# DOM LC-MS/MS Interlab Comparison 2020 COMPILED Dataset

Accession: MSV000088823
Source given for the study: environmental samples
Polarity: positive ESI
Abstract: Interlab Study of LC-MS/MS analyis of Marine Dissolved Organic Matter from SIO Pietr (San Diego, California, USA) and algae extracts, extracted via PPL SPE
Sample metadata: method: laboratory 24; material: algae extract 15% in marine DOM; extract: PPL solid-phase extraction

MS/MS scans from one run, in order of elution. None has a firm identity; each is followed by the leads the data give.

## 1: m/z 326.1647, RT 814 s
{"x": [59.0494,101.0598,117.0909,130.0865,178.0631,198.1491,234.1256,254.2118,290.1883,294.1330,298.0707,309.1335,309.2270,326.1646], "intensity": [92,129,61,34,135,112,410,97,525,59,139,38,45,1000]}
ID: Neutral losses: HCl to 290.1883. Low-mass fragments fit 130.0865 C6H12NO2+, 117.0909 C6H13O2+, 101.0598 C5H9O2+, 59.0494 C3H7O+. No formula scored well. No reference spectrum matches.

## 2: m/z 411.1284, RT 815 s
{"x": [227.1072,245.1172,273.1121,287.0909,287.1278,301.1072,315.1227,333.1331,347.1489,361.1275,375.1438,379.1378,393.1548,393.2741], "intensity": [569,550,754,556,804,591,820,1000,771,818,701,606,922,582], "assignment": ["C15H15O2+","C15H17O3+","C16H17O4+","C16H15O5+","C17H19O4+","C17H17O5+","C18H19O5+ (loss of CH4O5)","C18H21O6+ (loss of CH2O4)","","","","","",""]}
ID: Ion C19H23O10+, likely [M+H]+ of C19H22O10; structure open. (p = 0.83)

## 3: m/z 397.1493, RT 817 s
{"x": [138.0551,231.1020,259.0969,273.1122,291.1224,301.1081,319.1178,333.1339,337.1268,347.1126,351.1431,361.1288,379.1386,379.1747], "intensity": [1000,486,507,604,555,686,765,632,491,601,531,451,679,428], "assignment": ["","C14H15O3+","C15H15O4+","C16H17O4+","C16H19O5+","C17H17O5+ (loss of C2H8O4)","C17H19O6+ (loss of C2H6O3)","C18H21O6+ (loss of CH2O2 + H2O)","","C18H19O7+ (loss of CH6O2)","C18H23O7+ (loss of CH2O2)","C19H21O7+ (loss of 2 H2O)","C19H23O8+ (loss of H2O)",""]}
ID: Ion C19H25O9+, likely [M+H]+ of C19H24O9; structure open. (p = 0.96)

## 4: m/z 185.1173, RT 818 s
{"x": [71.0492,79.0543,97.0649,107.0856,111.0441,111.0805,121.1013,125.0598,125.0962,139.1118,149.0963,153.0547,167.1068,185.1173], "intensity": [180,134,371,216,362,166,250,1000,213,271,141,382,468,145], "assignment": ["C4H7O+","C6H7+","C6H9O+ (loss of C4H8O2)","C8H11+ (loss of C2H6O3)","C6H7O2+ (loss of C4H10O)","C7H11O+ (loss of C3H6O2)","C9H13+ (loss of CH2O2 + H2O)","C7H9O2+ (loss of C3H8O)","C8H13O+ (loss of C2H4O2)","C9H15O+ (loss of CH2O2)","C10H13O+ (loss of 2 H2O)","","C10H15O2+ (loss of H2O)","C10H17O3+ precursor"]}
ID: Ion C10H17O3+, likely [M+H]+ of C10H16O3; structure open. (p = 0.87)

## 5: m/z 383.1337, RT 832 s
{"x": [217.0862,245.1176,259.0968,259.1331,277.1072,287.1284,291.1225,305.1019,305.1385,319.1539,323.1117,333.1333,347.1489,365.1593], "intensity": [586,647,777,690,587,747,583,765,1000,646,599,705,604,924], "assignment": ["C13H13O3+","C15H17O3+","C15H15O4+","C16H19O3+","C15H17O5+","C17H19O4+ (loss of CH4O5)","C16H19O5+ (loss of C2H4O4)","C16H17O6+ (loss of C2H6O3)","C17H21O5+ (loss of CH2O4)","","","","",""]}
ID: Ion formula probably C18H23O9+. (p = 0.84)

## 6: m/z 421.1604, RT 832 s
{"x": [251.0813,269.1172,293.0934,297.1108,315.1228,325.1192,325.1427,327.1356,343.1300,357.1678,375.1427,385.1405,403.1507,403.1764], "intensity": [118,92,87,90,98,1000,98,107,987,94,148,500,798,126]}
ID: Neutral losses: H2O to 403.1507, 2 H2O to 385.1405. Candidate ion formulas, none certain: C20H25N2O8+ (63% of fragment height). Top candidate: [M+H]+ of C20H24N2O8. Assuming C20H25N2O8+: main product ions: 403.1507 C20H23N2O7+, 385.1405 C20H21N2O6+, 343.1300 C18H19N2O5+, 325.1192 C18H17N2O4+, 315.1228 C18H19O5+, 269.1172 C17H17O3+. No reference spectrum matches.

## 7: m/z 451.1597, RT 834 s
{"x": [111.0441,155.0703,173.0810,217.1072,237.1099,327.1232,355.1161,373.1276,387.1421,405.1544,419.1353,433.1487,433.2067,451.1548], "intensity": [218,754,777,1000,157,163,176,209,163,153,176,274,238,199], "assignment": ["C6H7O2+","C8H11O3+","C8H13O4+","C10H17O5+","","C19H19O5+","","C20H21O7+ (loss of C2H6O3)","","C21H25O8+ (loss of CH2O2)","","C22H25O9+ (loss of H2O)","",""]}
ID: Ion C22H27O10+, likely [M+H]+ of C22H26O10; structure open. (p = 0.75)

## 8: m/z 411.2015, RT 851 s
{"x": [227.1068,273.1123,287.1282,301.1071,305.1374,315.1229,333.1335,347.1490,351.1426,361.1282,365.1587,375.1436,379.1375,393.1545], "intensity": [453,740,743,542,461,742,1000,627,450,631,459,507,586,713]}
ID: Ion C21H31O8+, likely [M+H]+ of C21H30O8; structure open.

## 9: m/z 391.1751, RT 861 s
{"x": [149.0235,271.1327,285.1121,285.1484,313.1063,313.1431,327.1588,331.1512,345.1333,345.1697,355.1546,373.1284,373.1645,391.1757], "intensity": [646,333,349,360,369,446,419,336,434,434,323,450,592,1000], "assignment": ["C8H5O3+","C17H19O3+","C17H17O4+","C18H21O3+","","C19H21O4+ (loss of C2H6O3)","C20H23O4+ (loss of CH2O2 + H2O)","","C19H21O6+ (loss of C2H6O)","C20H25O5+ (loss of CH2O2)","C21H23O5+ (loss of 2 H2O)","","C21H25O6+ (loss of H2O)","C21H27O7+ precursor"]}
ID: Ion C21H27O7+, likely [M+H]+ of C21H26O7; structure open. (p = 0.83).
Chance of each structure for C21H26O7 [M+H]+: COC1=CC(O)C2CC3OC(=O)CC4C(C)=C(OC)C(=O)C(C2(C)C1=O)C34C (8%) | Salvinorin B, COC(=O)C1CC(O)C(=O)C2C1(C)CCC1C(=O)OC(c3ccoc3)CC12C (5%) | COC(=O)C12C3=C(C(=O)C(O)(C(C)C)CC3=O)C(O)=CC1C(C)(C)CC1OC12 (5%) | not listed (82%)

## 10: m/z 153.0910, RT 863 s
{"x": [79.0543,93.0700,97.0649,107.0856,109.1013,111.0441,111.0805,121.0649,125.0598,125.0962,135.0442,135.0806,135.1170,153.0911], "intensity": [163,1000,87,185,184,366,105,555,324,94,115,91,107,361], "assignment": ["C6H7+ (loss of C3H6O2)","C7H9+ (loss of C2H4O2)","C6H9O+ (loss of C3H4O)","C8H11+ (loss of CH2O2)","C8H13+ (loss of CO2)","C6H7O2+ (loss of C3H6)","C7H11O+ (loss of C2H2O)","C8H9O+ (loss of CH4O)","C7H9O2+ (loss of C2H4)","C8H13O+ (loss of CO)","","C9H11O+ (loss of H2O)","","C9H13O2+ precursor"]}
ID: Ion C9H13O2+, likely [M+H]+ of C9H12O2; structure open. This scan alone may not settle the call. (p = 0.70).
Chance of each structure for C9H12O2 [M+H]+: 2-Propenyl 2,4-hexadienoate, C=CCOC(=O)C=CC=CC (12%) | not listed (88%)

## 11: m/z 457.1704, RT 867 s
{"x": [163.0756,167.0702,189.0914,215.1071,215.9567,227.1073,231.1017,301.1070,319.1183,333.1331,347.1115,361.1283,375.1435,407.1325], "intensity": [545,531,544,569,1000,611,575,597,621,541,547,595,587,698], "assignment": ["C10H11O2+","C9H11O3+","C12H13O2+","C14H15O2+","","C15H15O2+","C14H15O3+","","C17H19O6+","C18H21O6+","","C19H21O7+ (loss of C2H8O4)","C20H23O7+ (loss of CH6O4)",""]}
ID: Ion formula probably C21H29O11+. (p = 0.68)

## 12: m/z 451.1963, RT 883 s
{"x": [313.1438,327.1234,355.1544,359.1480,373.1287,373.1642,387.1444,387.1797,401.1573,415.1751,419.1341,419.1721,433.1501,433.1865], "intensity": [758,776,1000,741,915,839,722,846,776,696,834,690,986,889], "assignment": ["C19H21O4+","","C21H23O5+ (loss of C2H8O4)","","C20H21O7+ (loss of C3H10O2)","C21H25O6+ (loss of C2H6O3)","C21H23O7+ (loss of C2H8O2)","C22H27O6+ (loss of CH2O2 + H2O)","","C23H27O7+ (loss of 2 H2O)","","","","C23H29O8+ (loss of H2O)"]}
ID: Ion C23H31O9+, likely [M+H]+ of C23H30O9; structure open. (p = 0.85)

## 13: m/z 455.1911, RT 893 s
{"x": [229.1224,271.0965,285.1125,299.1276,317.1382,327.1226,345.1336,359.1489,373.1274,377.1227,377.1588,405.1540,423.1655,437.1802], "intensity": [549,811,664,964,754,673,1000,953,559,695,765,815,575,605], "assignment": ["C15H17O2+","","","","C18H21O5+","C19H19O5+","C19H21O6+","C20H23O6+ (loss of C2H8O4)","","C19H21O8+ (loss of C3H10O2)","C20H25O7+ (loss of C2H6O3)","C21H25O8+ (loss of CH6O2)","C21H27O9+ (loss of CH4O)","C22H29O9+ (loss of H2O)"]}
ID: Ion C22H31O10+, likely [M+H]+ of C22H30O10; structure open. (p = 0.83)

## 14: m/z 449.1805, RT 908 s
{"x": [311.1283,325.1442,371.1488,385.1649,389.1598,399.1441,403.1751,413.1593,413.1953,417.1546,431.1341,431.1700,431.2063,449.1809], "intensity": [309,314,517,374,340,379,335,337,282,407,260,655,475,1000], "assignment": ["C19H19O4+","C20H21O4+","C21H23O6+ (loss of C2H6O3)","C22H25O6+ (loss of CH2O2 + H2O)","C21H25O7+ (loss of C2H4O2)","C22H23O7+ (loss of CH6O2)","C22H27O7+ (loss of CH2O2)","C23H25O7+ (loss of 2 H2O)","","C22H25O8+ (loss of CH4O)","","C23H27O8+ (loss of H2O)","","C23H29O9+ precursor"]}
ID: Ion C23H29O9+, likely [M+H]+ of C23H28O9; structure open. (p = 0.74)

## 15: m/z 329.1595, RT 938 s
{"x": [98.9843,103.0391,142.1592,143.1626,177.0913,186.1491,187.1526,191.1067,205.0862,219.1019,251.1279,269.1166,279.1228,283.1332], "intensity": [1000,894,470,502,349,427,358,356,329,365,422,380,336,307], "assignment": ["","C4H7O3+","","","C11H13O2+","","","C12H15O2+","","C13H15O3+","C14H19O4+ (loss of C2H6O3)","","C15H19O5+ (loss of CH6O2)",""]}
ID: Composition C16H25O7+; not identified further. Another ion of the same compound would help confirm this. (p = 0.93)

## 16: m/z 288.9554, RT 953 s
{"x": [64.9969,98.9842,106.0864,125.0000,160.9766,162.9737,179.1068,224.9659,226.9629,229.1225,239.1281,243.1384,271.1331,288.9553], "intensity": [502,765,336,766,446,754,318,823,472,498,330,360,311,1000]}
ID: No formula scored well. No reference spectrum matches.

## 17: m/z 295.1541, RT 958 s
{"x": [175.1120,189.0912,189.1275,203.1068,217.0863,217.1226,219.1495,235.0970,235.1331,245.1174,249.1488,263.1272,277.1434,295.1536], "intensity": [380,369,351,499,348,783,392,489,702,438,400,633,547,1000], "assignment": ["C12H15O+","C12H13O2+","C13H17O+","C13H15O2+ (loss of C3H8O3)","C13H13O3+ (loss of C3H10O2)","C14H17O2+ (loss of C2H6O3)","","C13H15O4+ (loss of C3H8O)","C14H19O3+ (loss of C2H4O2)","C15H17O3+ (loss of CH6O2)","C15H21O3+ (loss of CH2O2)","C15H19O4+ (loss of CH4O)","C16H21O4+ (loss of H2O)","C16H23O5+ precursor"]}
ID: Ion C16H23O5+, likely [M+H]+ of C16H22O5; structure open. (p = 0.83)

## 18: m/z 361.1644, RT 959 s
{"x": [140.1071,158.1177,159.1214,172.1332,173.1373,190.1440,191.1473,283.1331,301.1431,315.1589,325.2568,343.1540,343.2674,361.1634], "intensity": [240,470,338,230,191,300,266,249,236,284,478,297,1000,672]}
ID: Composition C20H25O6+; not identified further. Possibly formed in the source. Some main peaks are unassigned, so the spectrum may be mixed.

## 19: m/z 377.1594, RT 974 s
{"x": [257.1172,271.1331,285.1123,285.1490,299.1277,299.1646,317.1378,327.1591,331.1541,345.1334,345.1688,359.1493,359.1856,377.1590], "intensity": [314,336,279,297,359,337,401,289,399,360,285,344,641,1000], "assignment": ["C16H17O3+","C17H19O3+","C17H17O4+ (loss of C3H8O3)","C18H21O3+ (loss of C2H4O4)","C18H19O4+ (loss of C2H6O3)","C19H23O3+ (loss of CH2O4)","C18H21O5+ (loss of C2H4O2)","","C19H23O5+ (loss of CH2O2)","C19H21O6+ (loss of CH4O)","","C20H23O6+ (loss of H2O)","","C20H25O7+ precursor"]}
ID: Composition C20H25O7+; not identified further. (p = 1.00)

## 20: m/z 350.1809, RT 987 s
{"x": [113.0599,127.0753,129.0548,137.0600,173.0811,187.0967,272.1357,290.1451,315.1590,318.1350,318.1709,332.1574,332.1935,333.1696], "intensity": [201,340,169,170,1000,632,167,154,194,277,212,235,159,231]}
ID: Low-mass fragments fit 173.0811 C8H13O4+, 137.0600 C8H9O2+, 129.0548 C6H9O3+, 127.0753 C7H11O2+, 113.0599 C6H9O2+. Candidate ion formulas, none certain: C15H28NO8+ (54% of fragment height). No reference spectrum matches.

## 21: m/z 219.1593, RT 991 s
{"x": [85.1013,113.0962,131.0857,145.1013,157.1225,159.0807,159.1170,173.0963,173.1328,177.0912,187.0757,191.1069,201.0913,201.1275], "intensity": [60,75,101,83,1000,169,375,68,78,117,72,98,135,75], "assignment": ["C6H13+ (piece *CCCCCC)","C7H13O+ (piece *C(=O)CCCCCC)","C10H11+ (loss of CH12O4)","","C9H17O2+ (piece *CCOC(=O)CCCCCC)","","","","","","","","",""]}
ID: Likely 2-(2-hydroxyethoxy)ethyl heptanoate, CCCCCCC(=O)OCCOCCO (C11H22O4, [M+H]+). Class: Fatty Acyls. (p = 0.71).
Chance of each structure for C11H22O4 [M+H]+: 2-(2-hydroxyethoxy)ethyl heptanoate, CCCCCCC(=O)OCCOCCO (71%) | not listed (29%)

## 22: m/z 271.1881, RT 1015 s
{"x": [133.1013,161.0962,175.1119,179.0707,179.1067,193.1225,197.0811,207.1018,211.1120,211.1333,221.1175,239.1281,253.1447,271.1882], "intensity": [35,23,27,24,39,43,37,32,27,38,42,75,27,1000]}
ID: Ion formula probably C13H28NaO4+. Another ion of the same compound would help confirm this.

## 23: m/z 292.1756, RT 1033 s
{"x": [83.0857,115.0392,123.0807,129.0912,137.0600,143.1067,151.0756,169.0861,183.1016,193.1223,201.1122,243.1229,260.1274,261.1337], "intensity": [108,150,128,139,294,373,1000,167,358,106,133,566,113,583], "assignment": ["C6H11+","C5H7O3+","C8H11O+","C7H13O2+","C8H9O2+","C8H15O2+","C9H11O2+","","C10H15O3+","C12H17O2+ (loss of CH9NO4)","C10H17O4+ (loss of C3H9NO2)","C12H19O5+ (loss of CH7NO)","","C12H21O6+ (loss of CH5N)"]}
ID: Ion formula probably C13H26NO6+. Another ion of the same compound would help confirm this. (p = 0.76)

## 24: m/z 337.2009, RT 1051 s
{"x": [191.1068,213.1273,217.1227,231.1384,245.1176,259.1331,259.1696,277.1436,287.1639,305.1387,305.1740,319.1539,319.1905,337.2009], "intensity": [508,550,689,738,873,846,497,852,1000,737,725,632,678,645], "assignment": ["C12H15O2+","","C14H17O2+","C15H19O2+","","C16H19O3+ (loss of C3H10O2)","C17H23O2+ (loss of C2H6O3)","C16H21O4+ (loss of C3H8O)","C18H23O3+ (loss of CH6O2)","","","","C19H27O4+ (loss of H2O)","C19H29O5+ precursor"]}
ID: Ion formula probably C19H29O5+. (p = 0.72)

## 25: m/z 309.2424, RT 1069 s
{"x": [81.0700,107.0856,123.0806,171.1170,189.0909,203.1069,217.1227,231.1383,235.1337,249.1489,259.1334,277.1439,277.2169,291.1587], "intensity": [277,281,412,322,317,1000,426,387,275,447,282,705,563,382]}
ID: Composition C19H33O3+; not identified further. This scan alone may not settle the call. Some main peaks are unassigned, so the spectrum may be mixed.

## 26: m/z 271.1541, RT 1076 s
{"x": [95.0856,119.0856,133.1013,161.0960,161.1326,175.1482,179.1068,189.0913,207.1016,207.1380,211.1333,221.1542,239.1288,239.1642], "intensity": [318,411,613,522,566,417,756,371,671,684,372,375,484,1000], "assignment": ["C7H11+","C9H11+","C10H13+","C11H13O+","C12H17+","C13H19+ (loss of CH4O5)","C11H15O2+ (loss of C3H8O3)","C12H13O2+ (loss of C2H10O3)","C12H15O3+ (loss of C2H8O2)","C13H19O2+ (loss of CH2O2 + H2O)","C12H19O3+ (loss of C2H4O2)","","C13H19O4+ (loss of CH4O)",""]}
ID: Ion C14H23O5+, likely [M+H]+ of C14H22O5; structure open. (p = 0.84)

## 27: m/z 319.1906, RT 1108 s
{"x": [161.0962,171.1170,199.1119,213.1276,227.1069,241.1226,259.1335,270.1780,273.1852,287.1281,287.1645,301.1807,305.1389,319.1902], "intensity": [162,152,191,204,209,200,246,143,185,1000,250,214,292,552], "assignment": ["C11H13O+","C13H15+","C14H15O+","C15H17O+","","C16H17O2+ (loss of C3H10O2)","C16H19O3+ (loss of C3H8O)","","C18H25O2+ (loss of CH2O2)","","C18H23O3+ (loss of CH4O)","C19H25O3+ (loss of H2O)","","C19H27O4+ precursor"]}
ID: Composition C19H27O4+; not identified further. (p = 1.00)

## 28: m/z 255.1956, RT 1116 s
{"x": [135.1169,149.1326,159.1171,177.1276,191.1796,195.0807,195.1019,195.1382,205.1225,223.0759,223.1331,237.1490,237.1851,241.1437], "intensity": [451,335,309,795,325,531,321,355,796,355,1000,314,737,310], "assignment": ["C10H15+","C11H17+","C12H15+ (loss of C3H12O3)","C12H17O+ (loss of C3H10O2)","C14H23+ (loss of CH2O2 + H2O)","","","C12H19O2+ (loss of C3H8O)","","","","","C15H25O2+ (loss of H2O)",""]}
ID: Ion C15H27O3+, likely [M+H]+ of C15H26O3; structure open. (p = 0.76)

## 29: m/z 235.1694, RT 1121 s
{"x": [119.0857,121.1012,133.1014,161.0963,167.1069,175.1119,175.1486,179.1065,189.1640,203.0834,203.1068,204.1313,217.1224,235.1695], "intensity": [105,103,127,150,203,270,116,104,210,183,152,312,178,1000], "assignment": ["C9H11+","C9H13+","C10H13+","C11H13O+ (loss of C4H10O)","C10H15O2+ (loss of C5H8)","C12H15O+ (loss of C3H8O)","C13H19+ (loss of C2H4O2)","C11H15O2+ (loss of C4H8)","C14H21+ (loss of CH2O2)","","","","","C15H23O2+ precursor"]}
ID: Ion C15H23O2+, likely [M+H]+ of C15H22O2; structure open. (p = 0.71)
